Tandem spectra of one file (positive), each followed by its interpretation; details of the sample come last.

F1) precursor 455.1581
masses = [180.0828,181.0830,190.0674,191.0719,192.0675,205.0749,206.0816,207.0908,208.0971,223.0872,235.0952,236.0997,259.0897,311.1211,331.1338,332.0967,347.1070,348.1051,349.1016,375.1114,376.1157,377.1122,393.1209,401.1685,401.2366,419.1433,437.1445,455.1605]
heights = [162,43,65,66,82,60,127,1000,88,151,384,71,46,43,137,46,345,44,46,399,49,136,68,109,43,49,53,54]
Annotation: C22H24ClN6O3+; most likely C22H23ClN6O3 as [M+H]+. No structure assigned. Confidence 0.83. Retention 166 s.
Chance of each structure for C22H23ClN6O3 [M+H]+: CC(O)CC(O)c1nc(Cl)c(CO)n1Cc1ccc(-c2ccccc2-c2nn[nH]n2)cc1 (in silico) 0.17; not listed 0.83
Peak formulas, by exact mass: 181.0830: C6H9N6O+; 205.0749: C14H9N2+; 206.0816: C11H12NO3+; 207.0908: C14H11N2+; 208.0971: C11H14NO3+; 235.0952: C8H16ClN4O2+; 331.1338: C19H22ClNO2+•; 349.1016: C17H13N6O3+; 375.1114: C20H16ClN6+ (C2H8O3 lost); 377.1122: C16H18ClN6O3+ (C6H6 lost); 393.1209: C20H18ClN6O+ (C2H6O2 lost); 401.1685: C22H21N6O2+ (H3ClO lost); 437.1445: C22H22ClN6O2+ (H2O lost); 455.1605: C22H24ClN6O3+ (precursor)

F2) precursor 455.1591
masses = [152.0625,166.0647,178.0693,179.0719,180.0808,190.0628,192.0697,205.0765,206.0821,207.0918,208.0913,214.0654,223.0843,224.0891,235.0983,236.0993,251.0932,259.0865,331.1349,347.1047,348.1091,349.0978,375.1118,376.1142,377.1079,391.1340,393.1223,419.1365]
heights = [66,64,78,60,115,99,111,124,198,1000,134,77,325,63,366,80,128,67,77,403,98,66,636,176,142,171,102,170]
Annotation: C22H24ClN6O3+; most likely C22H23ClN6O3 as [M+H]+. No structure assigned. Class: Azoles. Confidence 0.82. Retention 166 s.
Chance of each structure for C22H23ClN6O3 [M+H]+: CC(O)CC(O)c1nc(Cl)c(CO)n1Cc1ccc(-c2ccccc2-c2nn[nH]n2)cc1 (in silico) 0.17; not listed 0.83
Peak formulas, by exact mass: 166.0647: C12H8N+; 180.0808: C13H10N+; 190.0628: C8H13ClNO2+; 192.0697: C12H13Cl+•; 347.1047: C20H16ClN4+; 375.1118: C20H16ClN6+ (C2H8O3 lost); 393.1223: C20H18ClN6O+ (C2H6O2 lost); 419.1365: C22H20ClN6O+ (2 H2O lost)

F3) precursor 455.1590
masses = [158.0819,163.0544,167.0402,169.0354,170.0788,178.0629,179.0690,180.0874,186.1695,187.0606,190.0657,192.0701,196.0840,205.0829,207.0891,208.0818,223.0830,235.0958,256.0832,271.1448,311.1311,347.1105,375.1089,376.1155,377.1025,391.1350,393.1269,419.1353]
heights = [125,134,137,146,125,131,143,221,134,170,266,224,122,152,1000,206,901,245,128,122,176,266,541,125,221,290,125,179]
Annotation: C22H24ClN6O3+; most likely C22H23ClN6O3 as [M+H]+. No structure assigned. This scan alone may not settle the call. Confidence 0.82. Retention 167 s.
Chance of each structure for C22H23ClN6O3 [M+H]+: CC(O)CC(O)c1nc(Cl)c(CO)n1Cc1ccc(-c2ccccc2-c2nn[nH]n2)cc1 (in silico) 0.14; not listed 0.86
Peak formulas, by exact mass: 163.0544: C13H7+; 169.0354: C5H5N4O3+; 178.0629: C7H13ClNO2+; 180.0874: C7H10N5O+; 187.0606: C9H7N4O+; 192.0701: C12H13Cl+•; 196.0840: C6H15ClN3O2+; 205.0829: C8H9N6O+; 207.0891: C8H16ClN2O2+; 208.0818: C8H10N5O2+; 271.1448: C16H19N2O2+; 311.1311: C19H20ClN2+; 347.1105: C19H15N4O3+; 375.1089: C20H16ClN6+ (C2H8O3 lost); 376.1155: C17H19ClN5O3+ (C5H5N lost); 419.1353: C22H20ClN6O+ (2 H2O lost)

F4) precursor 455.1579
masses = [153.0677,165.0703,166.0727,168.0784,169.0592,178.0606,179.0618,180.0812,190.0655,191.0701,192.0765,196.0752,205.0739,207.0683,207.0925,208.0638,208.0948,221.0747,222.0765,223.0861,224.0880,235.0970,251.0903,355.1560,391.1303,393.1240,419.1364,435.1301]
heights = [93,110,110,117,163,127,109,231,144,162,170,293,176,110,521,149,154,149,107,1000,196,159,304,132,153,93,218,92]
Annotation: Reads as calcium adduct ion (CaC15H33N3O8S+). Confidence 0.52. Retention 169 s.

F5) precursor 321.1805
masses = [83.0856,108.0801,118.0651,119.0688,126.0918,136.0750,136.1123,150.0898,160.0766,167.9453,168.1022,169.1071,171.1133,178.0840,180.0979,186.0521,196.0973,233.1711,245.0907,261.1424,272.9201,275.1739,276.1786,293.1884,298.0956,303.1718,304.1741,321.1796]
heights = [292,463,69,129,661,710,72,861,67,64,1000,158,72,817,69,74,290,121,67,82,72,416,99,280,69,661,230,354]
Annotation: C17H25N2O4+; most likely C17H24N2O4 as [M+H]+. No structure assigned. Confidence 0.89. Retention 169 s.
Peak formulas, by exact mass: 83.0856: C6H11+; 108.0801: C7H10N+; 118.0651: C8H8N+; 126.0918: C7H12NO+; 136.0750: C8H10NO+; 136.1123: C9H14N+; 150.0898: C9H12NO+; 168.1022: C9H14NO2+; 196.0973: C10H14NO3+; 275.1739: C16H23N2O2+ (CH2O2 lost); 321.1796: C17H25N2O4+ (precursor)

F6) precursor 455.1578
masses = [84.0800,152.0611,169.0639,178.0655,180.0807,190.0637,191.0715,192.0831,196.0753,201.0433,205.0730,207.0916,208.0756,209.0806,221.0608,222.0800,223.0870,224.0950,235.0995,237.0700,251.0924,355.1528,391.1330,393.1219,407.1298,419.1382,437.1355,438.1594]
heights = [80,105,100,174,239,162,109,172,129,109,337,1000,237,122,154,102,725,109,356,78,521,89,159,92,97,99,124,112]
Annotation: Best ion formula, uncertain: C22H24ClN6O3+. Confidence 0.69. Retention 170 s.
Peak formulas, by exact mass: 84.0800: C5H10N+; 152.0611: C12H8+•; 169.0639: C12H9O+; 178.0655: C13H8N+; 180.0807: C13H10N+; 190.0637: C14H8N+; 191.0715: C14H9N+•; 196.0753: C13H10NO+; 205.0730: C8H14ClN2O2+; 208.0756: C14H10NO+; 221.0608: C12H12ClNO+•; 222.0800: C13H15ClO+•; 224.0950: C11H15ClN3+; 235.0995: C13H16ClN2+; 393.1219: C20H18ClN6O+ (C2H6O2 lost); 419.1382: C22H20ClN6O+ (2 H2O lost)

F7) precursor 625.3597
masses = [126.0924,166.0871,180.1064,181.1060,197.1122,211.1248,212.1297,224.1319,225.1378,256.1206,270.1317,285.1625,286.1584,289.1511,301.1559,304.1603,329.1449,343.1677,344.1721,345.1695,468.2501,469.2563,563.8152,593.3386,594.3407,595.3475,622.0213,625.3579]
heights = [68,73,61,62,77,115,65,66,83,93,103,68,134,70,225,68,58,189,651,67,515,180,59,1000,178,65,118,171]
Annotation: C34H49N4O7+; most likely C34H48N4O7 as [M+H]+. No structure assigned. Confidence 0.91. Retention 171 s.
Peak formulas, by exact mass: 181.1060: C7H17O5+; 197.1122: C6H17N2O5+; 225.1378: C15H17N2+; 270.1317: C13H20NO5+; 285.1625: C22H21+; 329.1449: C13H21N4O6+; 343.1677: C24H23O2+; 344.1721: C19H24N2O4+•; 595.3475: C33H47N4O6+ (CH2O lost); 625.3579: C34H49N4O7+ (precursor)

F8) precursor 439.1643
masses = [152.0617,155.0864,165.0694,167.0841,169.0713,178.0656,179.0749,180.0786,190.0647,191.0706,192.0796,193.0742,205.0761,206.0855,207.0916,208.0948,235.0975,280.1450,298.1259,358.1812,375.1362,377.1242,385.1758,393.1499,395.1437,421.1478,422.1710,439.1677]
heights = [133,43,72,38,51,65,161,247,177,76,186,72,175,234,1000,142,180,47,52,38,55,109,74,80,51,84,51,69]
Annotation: Tentatively CC(O)CCc1nc(Cl)c(CO)n1Cc1ccc(-c2ccccc2-c2nn[nH]n2)cc1 or a related isomer (C22H23ClN6O2, [M+H]+). Confidence 0.52. Retention 171 s.
Chance of each structure for C22H23ClN6O2 [M+H]+: CC(O)CCc1nc(Cl)c(CO)n1Cc1ccc(-c2ccccc2-c2nn[nH]n2)cc1 0.41; CCCC(O)c1nc(Cl)c(CO)n1Cc1ccc(-c2ccccc2-c2nn[nH]n2)cc1 0.06; not listed 0.53
Peak formulas, by exact mass: 152.0617: C12H8+•; 165.0694: C13H9+; 169.0713: C6H9N4O2+; 178.0656: C13H8N+; 180.0786: C7H15ClNO2+; 190.0647: C14H8N+; 192.0796: C14H10N+; 206.0855: C13H15Cl+•; 377.1242: C20H18ClN6+ (C2H6O2 lost); 385.1758: C22H21N6O+ (H3ClO lost); 439.1677: C22H24ClN6O2+ (precursor)

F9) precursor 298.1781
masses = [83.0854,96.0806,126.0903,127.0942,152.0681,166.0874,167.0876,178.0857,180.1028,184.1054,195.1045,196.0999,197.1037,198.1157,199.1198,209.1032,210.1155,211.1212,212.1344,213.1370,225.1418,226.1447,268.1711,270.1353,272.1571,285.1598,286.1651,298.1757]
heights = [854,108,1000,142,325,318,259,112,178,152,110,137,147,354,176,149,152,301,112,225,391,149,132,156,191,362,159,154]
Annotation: Best ion formula, uncertain: C19H24NO2+. This scan alone may not settle the call. Much of the strong signal is not assigned to this ion. Retention 171 s.

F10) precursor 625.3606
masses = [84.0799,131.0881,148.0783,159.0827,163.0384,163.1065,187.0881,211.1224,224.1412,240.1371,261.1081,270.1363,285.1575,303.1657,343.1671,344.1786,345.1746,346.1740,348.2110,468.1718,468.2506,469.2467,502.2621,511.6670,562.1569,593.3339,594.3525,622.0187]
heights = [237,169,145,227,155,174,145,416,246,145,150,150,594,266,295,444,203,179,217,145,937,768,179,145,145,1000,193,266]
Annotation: C34H49N4O7+; most likely C34H48N4O7 as [M+H]+. No structure assigned. Class: Tetrapyrroles and derivatives. This scan alone may not settle the call. Confidence 0.89. Retention 175 s.
Peak formulas, by exact mass: 84.0799: C5H10N+; 163.0384: C9H7O3+; 163.1065: C6H15N2O3+; 211.1224: C14H15N2+; 224.1412: C16H18N+; 240.1371: C16H18NO+; 261.1081: C10H17N2O6+; 270.1363: C16H18N2O2+•; 285.1575: C17H21N2O2+; 303.1657: C12H23N4O5+; 343.1671: C24H23O2+; 344.1786: C15H26N3O6+; 345.1746: C14H25N4O6+; 346.1740: C18H24N3O4+; 348.2110: C15H30N3O6+; 468.1718: C24H26N3O7+; 469.2467: C27H35NO6+•; 593.3339: C33H45N4O6+ (CH4O lost)

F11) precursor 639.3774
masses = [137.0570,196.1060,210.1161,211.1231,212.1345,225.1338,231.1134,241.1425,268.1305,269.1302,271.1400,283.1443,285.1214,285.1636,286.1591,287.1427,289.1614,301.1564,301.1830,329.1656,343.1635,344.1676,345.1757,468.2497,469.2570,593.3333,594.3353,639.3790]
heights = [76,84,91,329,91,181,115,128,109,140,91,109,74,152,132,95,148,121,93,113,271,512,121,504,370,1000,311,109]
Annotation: C35H51N4O7+; most likely C35H50N4O7 as [M+H]+. No structure assigned. This scan alone may not settle the call. Confidence 0.72. Retention 175 s.
Peak formulas, by exact mass: 211.1231: C14H15N2+; 231.1134: C13H15N2O2+; 269.1302: C21H17+; 271.1400: C11H19N4O4+; 283.1443: C17H19N2O2+; 285.1214: C16H17N2O3+; 287.1427: C21H19O+; 301.1564: C22H21O+; 329.1656: C22H21N2O+; 343.1635: C19H23N2O4+; 345.1757: C14H25N4O6+; 468.2497: C26H34N3O5+; 469.2570: C28H37O6+; 593.3333: C33H45N4O6+ (C2H6O lost); 639.3790: C35H51N4O7+ (precursor)

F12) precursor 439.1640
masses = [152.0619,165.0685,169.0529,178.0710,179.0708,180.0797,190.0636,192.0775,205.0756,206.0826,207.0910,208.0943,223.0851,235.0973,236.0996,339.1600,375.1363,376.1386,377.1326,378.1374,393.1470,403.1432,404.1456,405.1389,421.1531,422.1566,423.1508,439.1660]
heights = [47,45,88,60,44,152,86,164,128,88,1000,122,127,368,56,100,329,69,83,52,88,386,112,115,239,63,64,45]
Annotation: C22H24ClN6O2+; most likely C22H23ClN6O2 as [M+H]+. No structure assigned. Class: Azoles. Confidence 0.96. Retention 180 s.
Chance of each structure for C22H23ClN6O2 [M+H]+: CC(O)CCc1nc(Cl)c(CO)n1Cc1ccc(-c2ccccc2-c2nn[nH]n2)cc1 0.19; CCCC(O)c1nc(Cl)c(CO)n1Cc1ccc(-c2ccccc2-c2nn[nH]n2)cc1 0.15; not listed 0.66
Peak formulas, by exact mass: 165.0685: C13H9+; 169.0529: C8H10ClN2+; 178.0710: C7H8N5O+; 180.0797: C13H10N+; 190.0636: C14H8N+; 192.0775: C8H15ClNO2+; 205.0756: C14H9N2+; 207.0910: C14H11N2+; 223.0851: C14H11N2O+; 403.1432: C22H20ClN6+ (2 H2O lost); 421.1531: C22H22ClN6O+ (H2O lost); 439.1660: C22H24ClN6O2+ (precursor)

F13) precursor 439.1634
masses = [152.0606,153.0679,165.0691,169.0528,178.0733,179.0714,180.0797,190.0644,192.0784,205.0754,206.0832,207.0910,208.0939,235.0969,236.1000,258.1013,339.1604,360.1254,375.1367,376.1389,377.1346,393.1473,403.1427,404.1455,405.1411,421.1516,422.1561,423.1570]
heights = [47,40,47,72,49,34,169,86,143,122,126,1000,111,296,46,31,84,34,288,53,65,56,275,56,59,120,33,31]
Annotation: C22H24ClN6O2+; most likely C22H23ClN6O2 as [M+H]+. No structure assigned. Confidence 0.96. Retention 181 s.
Chance of each structure for C22H23ClN6O2 [M+H]+: CC(O)CCc1nc(Cl)c(CO)n1Cc1ccc(-c2ccccc2-c2nn[nH]n2)cc1 0.19; CCCC(O)c1nc(Cl)c(CO)n1Cc1ccc(-c2ccccc2-c2nn[nH]n2)cc1 0.15; not listed 0.66
Peak formulas, by exact mass: 153.0679: C6H14ClO2+; 165.0691: C13H9+; 169.0528: C8H10ClN2+; 178.0733: C6H13ClN3O+; 180.0797: C13H10N+; 190.0644: C14H8N+; 192.0784: C8H15ClNO2+; 205.0754: C14H9N2+; 206.0832: C14H10N2+•; 207.0910: C14H11N2+; 235.0969: C14H11N4+; 403.1427: C22H20ClN6+ (2 H2O lost); 421.1516: C22H22ClN6O+ (H2O lost)

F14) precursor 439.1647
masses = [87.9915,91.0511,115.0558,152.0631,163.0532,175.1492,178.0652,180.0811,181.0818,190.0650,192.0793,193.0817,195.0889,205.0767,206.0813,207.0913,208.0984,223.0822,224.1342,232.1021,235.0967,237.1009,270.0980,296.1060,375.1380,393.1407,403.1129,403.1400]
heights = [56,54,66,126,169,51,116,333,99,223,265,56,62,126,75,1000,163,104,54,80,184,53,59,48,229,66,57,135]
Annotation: C22H24ClN6O2+; most likely C22H23ClN6O2 as [M+H]+. No structure assigned. Confidence 0.74. Retention 182 s.
Chance of each structure for C22H23ClN6O2 [M+H]+: CCCC(O)c1nc(Cl)c(CO)n1Cc1ccc(-c2ccccc2-c2nn[nH]n2)cc1 0.35; CCCCc1nc(Cl)c(C(O)O)n1Cc1ccc(-c2ccccc2-c2nn[nH]n2)cc1 0.14; CC(O)CCc1nc(Cl)c(CO)n1Cc1ccc(-c2ccccc2-c2nn[nH]n2)cc1 0.06; CCCCC1=NC(Cl)C(C(=O)O)N1Cc1ccc(-c2ccccc2-c2nn[nH]n2)cc1 0.03; not listed 0.42
Peak formulas, by exact mass: 163.0532: C13H7+; 178.0652: C13H8N+; 180.0811: C13H10N+; 190.0650: C14H8N+; 192.0793: C14H10N+; 195.0889: C7H16ClN2O2+; 205.0767: C13H14Cl+; 207.0913: C14H11N2+; 208.0984: C14H12N2+•; 235.0967: C14H11N4+; 403.1400: C22H20ClN6+ (2 H2O lost)

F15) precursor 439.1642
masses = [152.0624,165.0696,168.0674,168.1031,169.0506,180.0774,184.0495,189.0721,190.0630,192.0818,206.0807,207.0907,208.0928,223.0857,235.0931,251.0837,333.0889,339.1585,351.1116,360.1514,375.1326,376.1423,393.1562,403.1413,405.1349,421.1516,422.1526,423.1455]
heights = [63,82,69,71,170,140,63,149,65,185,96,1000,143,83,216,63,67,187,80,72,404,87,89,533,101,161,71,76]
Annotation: C22H24ClN6O2+; most likely C22H23ClN6O2 as [M+H]+. No structure assigned. Class: Azoles. Confidence 0.91. Retention 182 s.
Chance of each structure for C22H23ClN6O2 [M+H]+: CC(O)CCc1nc(Cl)c(CO)n1Cc1ccc(-c2ccccc2-c2nn[nH]n2)cc1 0.19; CCCC(O)c1nc(Cl)c(CO)n1Cc1ccc(-c2ccccc2-c2nn[nH]n2)cc1 0.15; not listed 0.66
Peak formulas, by exact mass: 165.0696: C13H9+; 169.0506: C9H5N4+; 180.0774: C7H15ClNO2+; 184.0495: C10H6N3O+; 190.0630: C8H13ClNO2+; 207.0907: C14H11N2+; 223.0857: C14H11N2O+; 235.0931: C9H11N6O2+; 333.0889: C19H14ClN4+; 351.1116: C18H16ClN6+ (C4H8O2 lost); 375.1326: C17H20ClN6O2+ (C5H4 lost); 393.1562: C21H22ClN6+ (CH2O2 lost); 403.1413: C22H20ClN6+ (2 H2O lost); 405.1349: C22H20ClN5O+•; 421.1516: C22H22ClN6O+ (H2O lost)

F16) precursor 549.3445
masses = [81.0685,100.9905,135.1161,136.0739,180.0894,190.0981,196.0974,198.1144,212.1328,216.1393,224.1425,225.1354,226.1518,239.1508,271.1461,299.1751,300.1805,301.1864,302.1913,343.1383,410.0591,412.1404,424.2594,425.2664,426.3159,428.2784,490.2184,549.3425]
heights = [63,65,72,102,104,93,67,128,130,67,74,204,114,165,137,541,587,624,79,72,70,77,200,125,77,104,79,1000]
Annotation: C32H45N4O4+; most likely C32H44N4O4 as [M+H]+. No structure assigned. This scan alone may not settle the call. Confidence 0.80. Retention 183 s.
Peak formulas, by exact mass: 135.1161: C10H15+; 136.0739: C6H8N4+•; 180.0894: C9H12N2O2+•; 190.0981: C12H14O2+•; 196.0974: C10H14NO3+; 198.1144: C13H14N2+•; 224.1425: C16H18N+; 225.1354: C12H19NO3+•; 271.1461: C21H19+; 299.1751: C18H23N2O2+; 300.1805: C18H24N2O2+•; 301.1864: C13H25N4O4+; 343.1383: C17H19N4O4+; 425.2664: C27H37O4+; 426.3159: C31H40N+; 428.2784: C26H38NO4+; 549.3425: C32H45N4O4+ (precursor)

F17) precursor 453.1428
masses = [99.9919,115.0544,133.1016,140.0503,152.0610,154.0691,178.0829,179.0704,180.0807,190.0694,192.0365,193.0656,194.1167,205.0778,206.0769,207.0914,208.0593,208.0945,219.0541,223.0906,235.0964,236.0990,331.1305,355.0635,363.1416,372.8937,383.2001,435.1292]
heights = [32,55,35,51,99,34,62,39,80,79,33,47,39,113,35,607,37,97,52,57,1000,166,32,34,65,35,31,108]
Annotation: Best ion formula, uncertain: C22H22ClN6O3+. Confidence 0.58. Retention 186 s.
Chance of each structure for C22H21ClN6O3 [M+H]+: O=Cc1c(Cl)nc(C(O)CCCO)n1Cc1ccc(-c2ccccc2-c2nn[nH]n2)cc1 (in silico) 0.04; CCC(O)Cc1nc(Cl)c(C(=O)O)n1Cc1ccc(-c2ccccc2-c2nn[nH]n2)cc1 (in silico) 0.03; CCCC(O)c1nc(Cl)c(C(=O)O)n1Cc1ccc(-c2ccccc2-c2nn[nH]n2)cc1 (in silico) 0.03; not listed 0.90
Peak formulas, by exact mass: 115.0544: C9H7+; 180.0807: C13H10N+; 205.0778: C13H14Cl+; 235.0964: C14H11N4+; 363.1416: C20H19N4O3+ (C2H3ClN2 lost); 435.1292: C22H20ClN6O2+ (H2O lost)

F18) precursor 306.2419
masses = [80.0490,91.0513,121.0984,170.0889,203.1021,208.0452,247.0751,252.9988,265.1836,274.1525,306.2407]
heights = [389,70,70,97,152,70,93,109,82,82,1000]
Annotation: Best ion formula, uncertain: C19H32NO2+. Retention 188 s.

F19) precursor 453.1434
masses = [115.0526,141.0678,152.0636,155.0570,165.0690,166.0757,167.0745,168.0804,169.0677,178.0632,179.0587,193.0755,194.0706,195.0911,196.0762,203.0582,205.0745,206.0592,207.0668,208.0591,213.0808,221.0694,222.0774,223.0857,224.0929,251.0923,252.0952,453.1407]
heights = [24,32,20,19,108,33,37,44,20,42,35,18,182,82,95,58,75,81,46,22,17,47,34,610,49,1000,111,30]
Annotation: Tentatively CCCCc1nc(Cl)c(C(=O)O)n1Cc1ccc(-c2ccc(O)cc2-c2nn[nH]n2)cc1 or a related isomer (C22H21ClN6O3, [M+H]+). Confidence 0.52. Retention 190 s.
Chance of each structure for C22H21ClN6O3 [M+H]+: CCCCc1nc(Cl)c(C(=O)O)n1Cc1ccc(-c2ccccc2-c2nn[nH]n2)c(O)c1 (in silico) 0.09; CCCCc1nc(Cl)c(C(=O)O)n1Cc1ccc(-c2ccc(O)cc2-c2nn[nH]n2)cc1 0.08; CCCCc1nc(Cl)c(C(=O)O)n1Cc1ccc(-c2cc(O)ccc2-c2nn[nH]n2)cc1 (in silico) 0.04; not listed 0.79
Peak formulas, by exact mass: 165.0690: C13H9+; 168.0804: C12H10N+; 178.0632: C7H13ClNO2+; 194.0706: C12H8N3+; 195.0911: C13H11N2+; 196.0762: C13H10NO+; 203.0582: C8H12ClN2O2+; 205.0745: C14H9N2+; 206.0592: C14H8NO+; 223.0857: C14H11N2O+; 453.1407: C22H22ClN6O3+ (precursor)

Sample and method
Sample origin: Homo sapiens
Instrument: maXis
Study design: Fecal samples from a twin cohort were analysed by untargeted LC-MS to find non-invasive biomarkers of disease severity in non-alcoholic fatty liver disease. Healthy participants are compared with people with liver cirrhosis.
Sample: extract: methanol-water (1:1); method: reverse phase C18, ESI positive, maXis II; clinical group: healthy; material: feces
Study: twin study
Keywords: fecal, NAFLD, twins
